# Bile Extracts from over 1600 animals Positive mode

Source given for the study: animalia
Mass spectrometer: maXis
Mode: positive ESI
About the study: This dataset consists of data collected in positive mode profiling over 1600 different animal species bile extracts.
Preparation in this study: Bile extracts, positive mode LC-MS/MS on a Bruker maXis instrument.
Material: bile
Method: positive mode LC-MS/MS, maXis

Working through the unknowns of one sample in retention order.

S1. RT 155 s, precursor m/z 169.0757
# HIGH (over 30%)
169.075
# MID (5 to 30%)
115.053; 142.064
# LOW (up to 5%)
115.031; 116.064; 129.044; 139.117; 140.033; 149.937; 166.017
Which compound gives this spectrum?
C11H9N2+; most likely C11H8N2 as [M+H]+. No structure assigned. A better scan would help confirm this.
Peak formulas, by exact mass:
- 115.053: C9H7+ (C2H2N2 lost)
- 129.044: C8H5N2+ (C3H4 lost)
- 142.064: C10H8N+ (HCN lost)
- 169.075: precursor
Chance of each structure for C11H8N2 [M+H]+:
- Norharman, c1ccc2c(c1)[nH]c1cnccc12, p=27%
- Carboline, c1ccc2c(c1)[nH]c1ncccc12, p=11%
- other, p=62%

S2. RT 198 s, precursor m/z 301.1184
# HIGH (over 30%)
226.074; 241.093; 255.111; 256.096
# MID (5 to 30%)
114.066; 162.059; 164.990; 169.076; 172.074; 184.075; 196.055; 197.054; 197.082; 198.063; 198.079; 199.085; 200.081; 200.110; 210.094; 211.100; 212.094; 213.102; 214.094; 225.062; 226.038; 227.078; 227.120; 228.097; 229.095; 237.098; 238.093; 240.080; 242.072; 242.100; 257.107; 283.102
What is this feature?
Best ion formula, uncertain: C16H17N2O4+. A better scan would help confirm this.

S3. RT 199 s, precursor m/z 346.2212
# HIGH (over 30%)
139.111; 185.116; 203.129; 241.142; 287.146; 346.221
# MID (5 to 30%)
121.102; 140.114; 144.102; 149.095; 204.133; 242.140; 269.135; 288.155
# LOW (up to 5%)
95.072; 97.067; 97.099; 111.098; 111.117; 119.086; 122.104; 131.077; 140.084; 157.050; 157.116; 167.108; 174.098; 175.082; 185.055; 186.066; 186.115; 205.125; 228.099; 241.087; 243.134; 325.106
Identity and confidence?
Ion formula C17H32NO6+; adduct and structure open.
Peak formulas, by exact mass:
- 111.117: C8H15+
- 121.102: C9H13+
- 139.111: C9H15O+
- 144.102: C7H14NO2+
- 149.095: C10H13O+
- 185.116: C10H17O3+
- 241.142: C13H21O4+
- 269.135: C14H21O5+ (C3H11NO lost)
- 287.146: C14H23O6+ (C3H9N lost)
- 346.221: precursor

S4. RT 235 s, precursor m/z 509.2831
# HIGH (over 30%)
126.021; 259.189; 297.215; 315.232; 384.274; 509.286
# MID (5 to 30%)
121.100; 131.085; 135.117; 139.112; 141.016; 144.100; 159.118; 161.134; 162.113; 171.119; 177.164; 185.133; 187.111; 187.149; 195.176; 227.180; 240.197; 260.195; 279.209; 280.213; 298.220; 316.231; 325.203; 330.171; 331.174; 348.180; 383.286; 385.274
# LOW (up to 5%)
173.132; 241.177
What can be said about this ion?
By mass alone: 135.117 C10H15+, 131.085 C10H11+. No formula scored well. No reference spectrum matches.

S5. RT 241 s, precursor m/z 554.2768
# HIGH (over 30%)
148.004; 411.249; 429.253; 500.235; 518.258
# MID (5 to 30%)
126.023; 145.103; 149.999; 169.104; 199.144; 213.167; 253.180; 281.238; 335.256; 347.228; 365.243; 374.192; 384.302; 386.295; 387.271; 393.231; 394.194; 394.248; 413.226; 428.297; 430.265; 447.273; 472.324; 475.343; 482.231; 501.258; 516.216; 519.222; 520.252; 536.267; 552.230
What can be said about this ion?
C26H45NNaO8S+; most likely C26H45NO8S as [M+Na]+. No structure assigned. Class: Steroids and steroid derivatives.
Peak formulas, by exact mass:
- 126.023: C2H8NO3S+
- 145.103: C8H17S+
- 148.004: C2H7NNaO3S+
- 149.999: C5H5NNaOS+
- 169.104: C10H17S+
- 213.167: C13H25S+
- 253.180: C15H25O3+
- 393.231: C19H37O6S+
- 430.265: C24H39NaO5+•
Chance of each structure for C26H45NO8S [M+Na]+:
- CC(CCC(=O)NCCS(=O)(=O)O)C1CCC2C3C(O)C(O)C4CC(O)CCC4(C)C3CC(O)C12C (in silico), p=10%
- CC(CCC(=O)NCCS(=O)(=O)O)C1CCC2C3C(O)CC4C(O)C(O)CCC4(C)C3CC(O)C12C, p=5%
- CC(CCC(=O)NCCS(=O)(=O)O)C1CCC2C3C(O)CC4CC(O)C(O)CC4(C)C3CC(O)C12C (in silico), p=3%
- other, p=82%

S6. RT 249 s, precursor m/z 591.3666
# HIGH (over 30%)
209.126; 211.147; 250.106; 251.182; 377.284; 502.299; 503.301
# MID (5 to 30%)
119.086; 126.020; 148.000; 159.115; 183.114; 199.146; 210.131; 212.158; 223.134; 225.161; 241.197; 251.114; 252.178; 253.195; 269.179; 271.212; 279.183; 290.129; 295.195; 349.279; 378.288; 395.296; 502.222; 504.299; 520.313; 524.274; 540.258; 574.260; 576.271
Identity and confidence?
Best ion formula, uncertain: C29H55N2O8S+.
Peak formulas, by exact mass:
- 119.086: C9H11+
- 199.146: C15H19+
- 209.126: C11H17N2O2+
- 211.147: C16H19+
- 223.134: C10H23O3S+
- 241.197: C15H29S+
- 250.106: C13H16NO4+
- 251.114: C13H17NO4+•
- 251.182: C16H27S+
- 253.195: C19H25+
- 279.183: C19H23N2+
- 502.299: C29H44NO4S+ (H11NO4 lost)
- 504.299: C25H46NO7S+ (C4H9NO lost)

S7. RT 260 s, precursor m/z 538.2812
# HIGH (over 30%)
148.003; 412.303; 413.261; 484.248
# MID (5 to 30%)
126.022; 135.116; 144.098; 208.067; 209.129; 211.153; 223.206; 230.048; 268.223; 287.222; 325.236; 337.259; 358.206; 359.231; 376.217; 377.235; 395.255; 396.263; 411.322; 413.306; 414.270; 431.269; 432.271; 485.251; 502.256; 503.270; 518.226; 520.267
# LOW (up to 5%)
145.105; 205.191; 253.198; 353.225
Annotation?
Likely Taurocholic acid, CC(CCC(=O)NCCS(=O)(=O)O)C1CCC2C3C(O)CC4CC(O)CCC4(C)C3CC(O)C12C or a close isomer (C26H45NO7S, [M+Na]+).
Peak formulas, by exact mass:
- 126.022: C2H8NO3S+
- 135.116: C10H15+
- 223.206: C15H27O+
- 230.048: C9H12NO4S+
- 253.198: C16H29S+
- 268.223: C14H31NNaO2+
- 287.222: C16H31O4+
- 325.236: C19H33O4+
- 377.235: C19H37O5S+
- 413.261: C22H39NO4S+•
- 414.270: C24H39NaO4+•
- 520.267: C26H43NNaO6S+ (H2O lost)

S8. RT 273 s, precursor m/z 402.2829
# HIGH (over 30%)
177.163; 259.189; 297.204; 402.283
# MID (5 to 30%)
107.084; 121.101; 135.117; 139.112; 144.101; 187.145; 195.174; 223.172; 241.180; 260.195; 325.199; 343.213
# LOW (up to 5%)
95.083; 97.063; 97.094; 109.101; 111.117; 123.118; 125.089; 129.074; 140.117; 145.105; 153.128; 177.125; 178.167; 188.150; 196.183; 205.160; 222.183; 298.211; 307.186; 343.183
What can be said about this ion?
C21H40NO6+; most likely C21H39NO6 as [M+H]+. No structure assigned. A better scan would help confirm this.
Peak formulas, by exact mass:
- 107.084: C8H11+
- 109.101: C8H13+
- 111.117: C8H15+
- 121.101: C9H13+
- 135.117: C10H15+
- 139.112: C9H15O+
- 144.101: C7H14NO2+
- 153.128: C10H17O+
- 177.163: C13H21+
- 195.174: C13H23O+
- 222.183: C14H24NO+
- 241.180: C14H25O3+
- 259.189: C14H27O4+
- 297.204: C17H29O4+
- 325.199: C18H29O5+ (C3H11NO lost)
- 402.283: precursor

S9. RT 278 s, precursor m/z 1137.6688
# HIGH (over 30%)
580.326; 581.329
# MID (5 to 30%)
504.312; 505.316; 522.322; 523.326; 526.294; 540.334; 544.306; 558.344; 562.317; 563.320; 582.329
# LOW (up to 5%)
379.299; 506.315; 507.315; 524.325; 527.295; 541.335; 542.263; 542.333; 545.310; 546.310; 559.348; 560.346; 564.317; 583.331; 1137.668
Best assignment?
Best ion formula, uncertain: C58H102N2NaO14S2+. Much of the strong signal is not assigned to this ion.

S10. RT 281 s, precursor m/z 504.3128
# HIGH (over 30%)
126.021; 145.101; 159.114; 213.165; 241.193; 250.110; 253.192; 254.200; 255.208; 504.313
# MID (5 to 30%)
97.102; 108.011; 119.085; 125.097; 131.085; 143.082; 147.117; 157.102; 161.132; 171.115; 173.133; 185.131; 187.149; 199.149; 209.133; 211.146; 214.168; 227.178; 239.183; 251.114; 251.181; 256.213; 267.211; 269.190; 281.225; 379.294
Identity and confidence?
Best ion formula, uncertain: C29H46NO4S+. May be an in-source fragment.
Peak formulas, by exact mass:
- 97.102: C7H13+
- 108.011: C2H6NO2S+
- 119.085: C9H11+
- 126.021: C2H8NO3S+
- 131.085: C10H11+
- 145.101: C11H13+
- 147.117: C11H15+
- 161.132: C12H17+
- 171.115: C13H15+
- 173.133: C13H17+
- 185.131: C14H17+
- 187.149: C14H19+
- 199.149: C12H23S+
- 209.133: C13H21S+
- 211.146: C16H19+
- 213.165: C13H25S+
- 227.178: C17H23+
- 239.183: C15H27S+
- 241.193: C18H25+
- 250.110: C10H20NO4S+
- 251.181: C16H27S+
- 254.200: C19H26+•
- 255.208: C19H27+
- 281.225: C21H29+
- 504.313: precursor

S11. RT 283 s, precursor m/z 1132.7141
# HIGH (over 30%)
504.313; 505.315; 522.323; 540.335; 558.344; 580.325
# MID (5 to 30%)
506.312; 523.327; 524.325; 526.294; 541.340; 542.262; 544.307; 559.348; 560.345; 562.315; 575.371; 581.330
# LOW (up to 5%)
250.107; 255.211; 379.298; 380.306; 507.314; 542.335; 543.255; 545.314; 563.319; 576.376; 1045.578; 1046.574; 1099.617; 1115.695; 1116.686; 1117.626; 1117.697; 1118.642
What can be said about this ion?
Ion formula C58H106N3O14S2+; adduct and structure open. Another ion of the same compound would help confirm this. Much of the strong signal is not assigned to this ion.

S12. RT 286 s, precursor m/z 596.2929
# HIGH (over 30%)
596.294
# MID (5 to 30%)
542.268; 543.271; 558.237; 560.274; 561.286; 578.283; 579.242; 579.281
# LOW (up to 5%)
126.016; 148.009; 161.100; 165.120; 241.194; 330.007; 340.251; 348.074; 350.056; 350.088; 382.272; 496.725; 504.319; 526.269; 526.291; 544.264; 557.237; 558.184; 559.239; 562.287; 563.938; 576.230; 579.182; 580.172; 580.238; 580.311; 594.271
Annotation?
Neutral losses: H2O to 578.283. Candidate ion formulas, none certain: C30H43N3NaO8+ (60% of fragment height); C32H42N3O8+ (56% of fragment height). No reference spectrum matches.

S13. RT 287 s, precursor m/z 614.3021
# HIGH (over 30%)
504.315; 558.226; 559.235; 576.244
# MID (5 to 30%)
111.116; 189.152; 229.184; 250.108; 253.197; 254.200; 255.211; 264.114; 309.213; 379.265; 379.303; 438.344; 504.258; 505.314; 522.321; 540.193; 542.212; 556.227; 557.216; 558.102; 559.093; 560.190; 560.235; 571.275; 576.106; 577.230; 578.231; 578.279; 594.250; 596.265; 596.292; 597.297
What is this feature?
Neutral losses: H2O to 596.292. By mass alone: 111.116 C8H15+. No formula scored well. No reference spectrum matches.

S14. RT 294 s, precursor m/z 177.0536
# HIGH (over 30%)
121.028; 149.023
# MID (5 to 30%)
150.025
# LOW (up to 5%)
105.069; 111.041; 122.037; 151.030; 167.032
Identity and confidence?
[M+H-H2O]+ of C10H10O4; best candidate, uncertain: Monoethyl phthalate, CCOC(=O)c1ccccc1C(=O)O.
Peak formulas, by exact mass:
- 121.028: C7H5O2+ (C3H4O lost)
- 149.023: C8H5O3+ (C2H4 lost)
Chance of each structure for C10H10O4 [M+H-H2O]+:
- Monoethyl phthalate, CCOC(=O)c1ccccc1C(=O)O, p=60%
- other, p=40%

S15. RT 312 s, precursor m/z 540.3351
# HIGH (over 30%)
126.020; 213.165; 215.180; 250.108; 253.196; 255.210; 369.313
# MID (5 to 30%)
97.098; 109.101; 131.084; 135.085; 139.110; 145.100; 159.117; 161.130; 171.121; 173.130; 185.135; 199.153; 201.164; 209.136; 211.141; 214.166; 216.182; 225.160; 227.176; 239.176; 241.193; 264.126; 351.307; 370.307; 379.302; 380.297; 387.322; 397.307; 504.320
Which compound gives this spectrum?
Best ion formula, uncertain: C29H50NO6S+.
Peak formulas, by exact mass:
- 109.101: C8H13+
- 126.020: C2H8NO3S+
- 131.084: C10H11+
- 139.110: C9H15O+
- 145.100: C11H13+
- 159.117: C12H15+
- 185.135: C11H21S+
- 201.164: C15H21+
- 213.165: C13H25S+
- 215.180: C13H27S+
- 241.193: C18H25+
- 250.108: C10H20NO4S+
- 255.210: C19H27+
- 264.126: C11H22NO4S+
- 351.307: C23H43S+
- 369.313: C26H41O+
- 370.307: C25H40NO+
- 387.322: C26H43O2+
- 397.307: C27H41O2+

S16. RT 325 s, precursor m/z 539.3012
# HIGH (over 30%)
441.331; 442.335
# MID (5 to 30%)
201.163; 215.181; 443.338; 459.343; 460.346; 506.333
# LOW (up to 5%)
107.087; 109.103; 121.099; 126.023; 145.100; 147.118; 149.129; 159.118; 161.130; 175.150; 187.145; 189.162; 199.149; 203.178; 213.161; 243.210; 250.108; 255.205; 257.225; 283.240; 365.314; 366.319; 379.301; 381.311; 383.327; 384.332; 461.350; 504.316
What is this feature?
C27H48NaO7S+; most likely C27H48O7S as [M+Na]+. No structure assigned.
Peak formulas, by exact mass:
- 201.163: C15H21+
- 215.181: C13H27S+
- 381.311: C25H42NaO+
- 441.331: C27H46NaO3+ (H2O4S lost)
- 459.343: C27H48NaO4+ (SO3 lost)
